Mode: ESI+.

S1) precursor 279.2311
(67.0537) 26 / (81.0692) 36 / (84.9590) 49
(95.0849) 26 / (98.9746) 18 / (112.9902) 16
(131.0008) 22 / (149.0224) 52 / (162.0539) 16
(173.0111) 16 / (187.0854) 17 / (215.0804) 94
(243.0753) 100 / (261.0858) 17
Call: Tentative composition C18H31O2+. A better scan would help confirm this. Much of the strong signal is not assigned to this ion. Observed at 9.0 min.

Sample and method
Organism or sample type: Homo sapiens
Acquired on: Orbitrap Fusion Lumos
Method: C18 HSS T3, positive mode
Group: suite 2 material C
Material: plasma (NIST RM 8231 suite)
Extract: cold ethanol protein precipitation
Title: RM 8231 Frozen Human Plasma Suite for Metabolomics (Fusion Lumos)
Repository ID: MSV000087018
